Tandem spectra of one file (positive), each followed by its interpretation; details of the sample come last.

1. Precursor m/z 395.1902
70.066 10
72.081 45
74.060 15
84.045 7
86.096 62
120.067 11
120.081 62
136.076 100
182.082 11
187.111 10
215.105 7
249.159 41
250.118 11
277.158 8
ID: Ion C18H27N4O6+, likely [M+H]+ of C18H26N4O6; structure open. Confidence 0.76. RT 88 s.

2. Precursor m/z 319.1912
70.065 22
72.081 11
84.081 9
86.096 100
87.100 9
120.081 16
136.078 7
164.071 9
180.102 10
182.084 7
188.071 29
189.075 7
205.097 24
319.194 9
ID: Small ions: 120.081 C8H10N+, 86.096 C5H12N+, 70.065 C4H8N+. RT 142 s.

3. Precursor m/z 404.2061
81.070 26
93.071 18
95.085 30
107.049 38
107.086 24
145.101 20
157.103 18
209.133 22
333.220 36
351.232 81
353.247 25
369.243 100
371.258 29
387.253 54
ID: Ion formula probably C22H30NO6+. Much of the strong signal is not assigned to this ion. RT 222 s.

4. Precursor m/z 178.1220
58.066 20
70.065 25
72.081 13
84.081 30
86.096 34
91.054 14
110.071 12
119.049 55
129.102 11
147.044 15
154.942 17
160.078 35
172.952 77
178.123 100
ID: Precursor loses C3H9N to 119.049. The ion is C11H16NO+. Class: Benzene and substituted derivatives. Confidence 0.99. RT 36 s.
Chance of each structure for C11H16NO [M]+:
- 28% (2-formylphenyl)methyl-trimethylazanium, C[N+](C)(C)Cc1ccccc1C=O
- 22% (3-formylphenyl)methyl-trimethylazanium, C[N+](C)(C)Cc1cccc(C=O)c1
- 10% trimethyl(phenacyl)azanium, C[N+](C)(C)CC(=O)c1ccccc1
- 40% other

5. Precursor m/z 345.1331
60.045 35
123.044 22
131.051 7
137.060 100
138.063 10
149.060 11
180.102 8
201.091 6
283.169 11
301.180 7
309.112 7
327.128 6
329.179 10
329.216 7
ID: Ion C19H21O6+, likely [M+H]+ of C19H20O6; structure open. Confidence 0.78. RT 199 s.

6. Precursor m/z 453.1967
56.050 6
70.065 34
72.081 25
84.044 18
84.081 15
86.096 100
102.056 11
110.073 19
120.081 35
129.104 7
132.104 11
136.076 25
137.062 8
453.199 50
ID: Small ions: 120.081 C8H10N+, 86.096 C5H12N+, 70.065 C4H8N+. RT 160 s.

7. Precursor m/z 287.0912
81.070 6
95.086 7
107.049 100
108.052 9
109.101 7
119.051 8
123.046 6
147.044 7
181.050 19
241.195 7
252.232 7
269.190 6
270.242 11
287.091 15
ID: Ion C16H15O5+, likely [M+H]+ of C16H14O5; structure open. Confidence 0.83. RT 218 s.

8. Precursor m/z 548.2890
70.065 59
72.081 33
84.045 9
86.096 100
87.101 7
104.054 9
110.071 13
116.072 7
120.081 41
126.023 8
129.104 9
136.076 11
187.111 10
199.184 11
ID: Small ions: 120.081 C8H10N+, 86.096 C5H12N+, 70.065 C4H8N+. RT 165 s.

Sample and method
Organism or sample type: Mus musculus
Mass spectrometer: Q-Exactive
Study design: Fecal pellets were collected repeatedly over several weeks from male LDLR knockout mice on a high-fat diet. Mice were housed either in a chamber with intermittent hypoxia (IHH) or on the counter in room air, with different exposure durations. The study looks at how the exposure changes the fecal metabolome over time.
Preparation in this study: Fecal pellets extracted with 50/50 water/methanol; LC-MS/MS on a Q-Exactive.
Material: feces
Setting: In chamber
Genotype: LDLR knockout
Treatment: intermittent hypoxia (IHH)
Time: collection 4
Cage: 2
Latitude and longitude as deposited: 32.84 N, 117.26 W
Medium: high-fat diet
Extract: 50/50 water/methanol
Dose: 8 weeks
Title: Mouse Fecal Metabolites
Tags: Mouse, Fecal, Feces
MassIVE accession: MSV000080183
